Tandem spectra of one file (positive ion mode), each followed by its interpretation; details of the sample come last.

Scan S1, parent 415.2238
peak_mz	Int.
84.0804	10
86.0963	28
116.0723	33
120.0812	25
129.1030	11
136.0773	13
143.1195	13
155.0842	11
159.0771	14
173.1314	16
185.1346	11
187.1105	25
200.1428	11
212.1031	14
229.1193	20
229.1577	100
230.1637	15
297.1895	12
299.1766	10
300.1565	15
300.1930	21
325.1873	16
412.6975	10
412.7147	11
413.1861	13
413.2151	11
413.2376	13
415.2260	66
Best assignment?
Ion C18H31N4O7+, likely [M+H]+ of C18H30N4O7; structure open. A better scan would help confirm this. Estimated probability 0.71. Retention time: 126 s.

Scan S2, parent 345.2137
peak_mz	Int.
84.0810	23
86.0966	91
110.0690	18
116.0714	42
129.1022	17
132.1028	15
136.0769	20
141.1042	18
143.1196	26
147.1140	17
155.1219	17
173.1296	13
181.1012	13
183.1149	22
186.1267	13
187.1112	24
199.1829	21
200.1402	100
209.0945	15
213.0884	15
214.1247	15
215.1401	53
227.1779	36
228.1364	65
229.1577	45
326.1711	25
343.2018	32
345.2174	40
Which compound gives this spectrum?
Ion C15H29N4O5+, likely [M+H]+ of C15H28N4O5; structure open. Estimated probability 0.75. Retention time: 127 s.

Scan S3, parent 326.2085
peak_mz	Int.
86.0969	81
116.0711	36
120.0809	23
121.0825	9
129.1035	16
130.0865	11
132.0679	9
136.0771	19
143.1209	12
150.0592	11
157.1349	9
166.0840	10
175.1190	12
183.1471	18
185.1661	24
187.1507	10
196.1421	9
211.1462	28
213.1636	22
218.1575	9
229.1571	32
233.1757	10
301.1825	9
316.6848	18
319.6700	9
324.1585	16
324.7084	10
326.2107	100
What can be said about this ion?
Ion C16H28N3O4+, likely [M+H]+ of C16H27N3O4; structure open. A better scan would help confirm this. Estimated probability 0.78. Retention time: 127 s.
Structure candidates for C16H27N3O4 [M+H]+, most likely first: Ile-Pro-Pro, CCC(C)C(N)C(=O)N1CCCC1C(=O)N1CCCC1C(=O)O: 0.27; Leu-Pro-Pro, CC(C)CC(N)C(=O)N1CCCC1C(=O)N1CCCC1C(=O)O: 0.24; something else: 0.49

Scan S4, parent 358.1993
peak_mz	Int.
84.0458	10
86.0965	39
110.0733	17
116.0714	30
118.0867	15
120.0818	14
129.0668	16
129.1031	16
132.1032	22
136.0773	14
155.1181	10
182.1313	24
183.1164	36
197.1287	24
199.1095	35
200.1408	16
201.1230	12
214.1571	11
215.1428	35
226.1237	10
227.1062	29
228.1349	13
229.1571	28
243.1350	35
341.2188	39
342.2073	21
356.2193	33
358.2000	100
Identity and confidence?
Mass differences fit C5H7NO3 to 229.1571, C8H13NO5 to 155.1181. Ion formula probably C16H28N3O6+. Estimated probability 0.51. Retention time: 129 s.

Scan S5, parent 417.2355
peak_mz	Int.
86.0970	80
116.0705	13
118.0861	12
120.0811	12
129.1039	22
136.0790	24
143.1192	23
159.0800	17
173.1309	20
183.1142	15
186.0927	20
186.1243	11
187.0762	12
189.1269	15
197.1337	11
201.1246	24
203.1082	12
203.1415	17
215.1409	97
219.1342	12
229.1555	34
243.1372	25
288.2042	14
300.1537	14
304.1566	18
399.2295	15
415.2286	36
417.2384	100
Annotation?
Ion C18H33N4O7+, likely [M+H]+ of C18H32N4O7; structure open. Estimated probability 0.77. Retention time: 129 s.

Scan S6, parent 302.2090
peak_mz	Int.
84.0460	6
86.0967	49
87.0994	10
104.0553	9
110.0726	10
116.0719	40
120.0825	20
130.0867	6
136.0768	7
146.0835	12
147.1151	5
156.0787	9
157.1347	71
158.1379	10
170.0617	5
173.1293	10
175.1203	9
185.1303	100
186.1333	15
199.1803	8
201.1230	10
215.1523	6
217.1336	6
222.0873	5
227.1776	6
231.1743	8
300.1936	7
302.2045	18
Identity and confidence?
Ion C14H28N3O4+, likely [M+H]+ of C14H27N3O4; structure open. Estimated probability 0.90. Retention time: 130 s.
Structure candidates for C14H27N3O4 [M+H]+, most likely first: Ala-Ile-Val, CCC(C)C(NC(=O)C(C)N)C(=O)NC(C(=O)O)C(C)C: 0.06; Ala-Leu-Val, CC(C)CC(NC(=O)C(C)N)C(=O)NC(C(=O)O)C(C)C: 0.04; something else: 0.90

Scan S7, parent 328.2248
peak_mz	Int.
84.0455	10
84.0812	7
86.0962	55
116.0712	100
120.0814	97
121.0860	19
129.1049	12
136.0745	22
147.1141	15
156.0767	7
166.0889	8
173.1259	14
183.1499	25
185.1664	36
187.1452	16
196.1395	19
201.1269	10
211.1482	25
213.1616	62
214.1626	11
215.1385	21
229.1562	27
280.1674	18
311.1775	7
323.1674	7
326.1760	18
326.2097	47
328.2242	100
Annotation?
Tentatively Ile-Val-Pro, CCC(C)C(N)C(=O)NC(C(=O)N1CCCC1C(=O)O)C(C)C or a related isomer (C16H29N3O4, [M+H]+). Estimated probability 0.50. Retention time: 131 s.
Structure candidates for C16H29N3O4 [M+H]+, most likely first: Leu-Val-Pro, CC(C)CC(N)C(=O)NC(C(=O)N1CCCC1C(=O)O)C(C)C: 0.06; Ile-Val-Pro, CCC(C)C(N)C(=O)NC(C(=O)N1CCCC1C(=O)O)C(C)C: 0.06; something else: 0.88

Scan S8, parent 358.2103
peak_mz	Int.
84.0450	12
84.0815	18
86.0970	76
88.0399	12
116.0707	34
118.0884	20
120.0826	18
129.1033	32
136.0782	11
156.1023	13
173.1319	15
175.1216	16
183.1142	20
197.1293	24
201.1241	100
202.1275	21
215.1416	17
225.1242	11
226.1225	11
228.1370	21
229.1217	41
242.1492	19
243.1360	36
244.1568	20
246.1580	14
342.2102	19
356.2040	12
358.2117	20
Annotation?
Small ions: 118.0884 C5H12NO2+, 116.0707 C5H10NO2+, 88.0399 C3H6NO2+, 86.0970 C5H12N+, 84.0815 C5H10N+. Possible markers: 86.0970 (leucine or isoleucine immonium), 84.0815 (lysine or pipecolate immonium). Retention time: 136 s.

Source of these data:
Source: Mus musculus
Acquired on: maXis
Preparation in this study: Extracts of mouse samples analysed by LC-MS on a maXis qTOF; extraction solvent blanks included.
Sample: genotype: Cd8a knockout; model: MUP-uPA
Dataset: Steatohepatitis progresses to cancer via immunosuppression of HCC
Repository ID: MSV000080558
